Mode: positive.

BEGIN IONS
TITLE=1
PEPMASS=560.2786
245.116 999 C15H17O3+
169.098 340 C8H13N2O2+
141.103 127 C7H13N2O+
392.180 99
217.134 87 C13H17N2O+
246.118 77
120.083 68
316.166 63
298.156 50
END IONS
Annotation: [M+H]+ of C27H37N5O8; probably CC(N)C(=O)N1CCCC1C(=O)NC(Cc1ccccc1)C(=O)N1CCCC1C(=O)NC(CCC(=O)O)C(=O)O or a near isomer. Class: Polypeptides. Confidence 0.77. Eluted at 2.4 min.
Candidates for C27H37N5O8 [M+H]+, with the chance of each: CC(N)C(=O)N1CCCC1C(=O)NC(Cc1ccccc1)C(=O)N1CCCC1C(=O)NC(CCC(=O)O)C(=O)O: 77% | not listed: 23%

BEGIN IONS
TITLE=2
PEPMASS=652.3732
314.172 999
217.118 456
339.200 243
315.176 193
211.141 154 C6H19N4O4+
208.111 127 C15H14N+
276.173 104
634.352 102 C30H48N7O8+ (H2O lost)
209.098 101
244.135 95
321.194 94
180.110 92
226.120 92 C10H16N3O3+
392.233 82
233.132 79 C18H17+
391.245 73
203.103 70
249.049 66
533.313 66
322.173 64
419.229 64
427.244 63
END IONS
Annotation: Ion C30H50N7O9+, likely [M+H]+ of C30H49N7O9; structure open. Class: Polypeptides. Confidence 0.83. Eluted at 2.4 min.
Candidates for C30H49N7O9 [M+H]+, with the chance of each: CC(C)CC(NC(=O)C1CCCN1C(=O)C(N)CCC(N)=O)C(=O)N1CCCC1C(=O)N1CCCC1C(=O)NC(C(=O)O)C(C)O (in silico): 13% | not listed: 87%

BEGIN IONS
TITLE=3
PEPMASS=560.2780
245.117 999 C15H17O3+
169.097 362 C8H13N2O2+
141.104 202 C7H13N2O+
246.118 176
316.165 126
120.082 66 C8H10N+
392.181 64
298.153 60
70.065 57 C4H8N+
217.134 52 C13H17N2O+
END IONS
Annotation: [M+H]+ of C27H37N5O8; probably CC(N)C(=O)N1CCCC1C(=O)NC(Cc1ccccc1)C(=O)N1CCCC1C(=O)NC(CCC(=O)O)C(=O)O or a near isomer. Class: Polypeptides. Confidence 0.77. Eluted at 2.4 min.
Candidates for C27H37N5O8 [M+H]+, with the chance of each: CC(N)C(=O)N1CCCC1C(=O)NC(Cc1ccccc1)C(=O)N1CCCC1C(=O)NC(CCC(=O)O)C(=O)O: 77% | not listed: 23%

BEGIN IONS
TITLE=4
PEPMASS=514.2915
229.158 999 C16H21O+
230.157 195 C15H20NO+
70.068 169
187.074 169 C12H11O2+
286.146 169
159.085 154
415.210 140 C19H31N2O8+ (C4H9N3 lost)
243.159 135
211.150 130 C16H19+
346.145 125
414.205 120 C22H28N3O5+
201.128 112 C14H17O+
368.688 104
383.209 99
186.091 96 C12H12NO+
284.122 96
493.190 96
184.143 94 C9H18N3O+
270.170 94
511.245 94
239.140 91
396.232 91 C16H34N3O8+
END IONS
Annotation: Ion C23H40N5O8+, likely [M+H]+ of C23H39N5O8; structure open. This scan alone may not settle the call. Confidence 0.87. Eluted at 2.4 min.

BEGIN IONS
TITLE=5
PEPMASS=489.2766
233.130 999
211.145 793 C11H19N2O2+
261.126 759
183.150 635 C10H19N2O+
279.135 427
136.076 311 C8H10NO+
263.139 247 C14H19N2O3+
116.073 191
376.192 175 C24H26NO3+
70.066 155 C4H8N+
262.125 147 C18H16NO+
234.134 135
212.148 124
374.210 124 C20H28N3O4+
245.130 115
184.153 95
137.083 90
86.096 81 C5H12N+
280.140 67
392.220 45 C20H30N3O5+ (C5H7NO lost)
229.155 42 C11H21N2O3+
END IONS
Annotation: Ion formula probably C25H37N4O6+. This scan alone may not settle the call. Confidence 0.69. Eluted at 2.5 min.
Candidates for C25H36N4O6 [M+H]+, with the chance of each: CC(C)CC(N)C(=O)N1CCCC1C(=O)NC(Cc1ccc(O)cc1)C(=O)N1CCCC1C(=O)O: 21% | CCC(C)C(N)C(=O)N1CCCC1C(=O)NC(Cc1ccc(O)cc1)C(=O)N1CCCC1C(=O)O (in silico): 3% | not listed: 76%

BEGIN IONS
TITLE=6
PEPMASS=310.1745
244.167 999
217.137 476 C15H18F+ (C4H3N3 lost)
70.067 370 C4H8N+
120.081 316 C8H10N+
147.115 314 C11H15+
104.055 208
226.155 183
84.082 141 C5H10N+
300.174 133
129.107 123 C8H14F+
130.090 107
218.142 95
227.142 79
245.163 78
148.120 60
153.102 54
301.176 53
181.105 47
199.117 47
125.073 46
END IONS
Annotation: Ion formula probably C19H21FN3+. This scan alone may not settle the call. Confidence 0.62. Eluted at 2.4 min.
Candidates for C19H20FN3 [M+H]+, with the chance of each: Gevotroline, Fc1ccc2[nH]c3c(c2c1)CN(CCCc1cccnc1)CC3: 18% | Fluperlapine, CN1CCN(C2=Nc3cc(F)ccc3Cc3ccccc32)CC1: 6% | not listed: 76%

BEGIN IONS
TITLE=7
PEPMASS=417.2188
155.082 999 C7H11N2O2+
127.087 491 C6H11N2O+
217.133 250 C13H17N2O+
120.081 217 C8H10N+
70.068 203
116.071 201 C5H10NO2+
289.006 108
156.089 106
113.075 99
268.068 93
253.105 88 C13H17O5+
245.137 84 C12H21O5+
275.152 80
261.142 77 C11H21N2O5+
199.182 75 C11H23N2O+
246.100 75
252.116 75 C15H14N3O+
110.072 73 C5H8N3+
187.113 71 C13H15O+
132.093 69
169.099 69 C8H13N2O2+
290.030 69
END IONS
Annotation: Ion formula probably C21H29N4O5+. This scan alone may not settle the call. Confidence 0.74. Eluted at 2.5 min.
Candidates for C21H28N4O5 [M+H]+, with the chance of each: NC(Cc1ccccc1)C(=O)N1CCCC1C(=O)NCC(=O)N1CCCC1C(=O)O: 20% | NCC(=O)N1CCCC1C(=O)NC(Cc1ccccc1)C(=O)N1CCCC1C(=O)O (in silico): 4% | not listed: 76%

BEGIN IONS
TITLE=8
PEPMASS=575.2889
428.216 999
217.135 770 C13H17N2O+
331.163 543
245.132 427 C19H17+
226.121 318
120.082 274 C8H10N+
429.215 147 C22H29N4O5+
218.134 115
198.124 104 C9H16N3O2+
332.163 103
216.100 92
234.110 89 C8H16N3O5+
575.297 84
246.133 79
314.138 69
313.156 68
341.190 59
115.090 56
323.173 51
342.189 46
213.117 45 C5H17N4O5+
211.143 45 C11H19N2O2+
END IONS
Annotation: [M+H]+ of C27H38N6O8; a weak lead is NC(=O)CCC(NC(=O)C1CCCN1C(=O)C1CCCN1C(=O)C(N)Cc1ccccc1)C(=O)NC(CO)C(=O)O or something close to it. This scan alone may not settle the call. Confidence 0.58. Eluted at 2.3 min.
Candidates for C27H38N6O8 [M+H]+, with the chance of each: NC(=O)CCC(NC(=O)C1CCCN1C(=O)C1CCCN1C(=O)C(N)Cc1ccccc1)C(=O)NC(CO)C(=O)O: 58% | not listed: 42%

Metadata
Sample origin: Pseudomonas aeruginosa
Acquired on: microTOF LC
Study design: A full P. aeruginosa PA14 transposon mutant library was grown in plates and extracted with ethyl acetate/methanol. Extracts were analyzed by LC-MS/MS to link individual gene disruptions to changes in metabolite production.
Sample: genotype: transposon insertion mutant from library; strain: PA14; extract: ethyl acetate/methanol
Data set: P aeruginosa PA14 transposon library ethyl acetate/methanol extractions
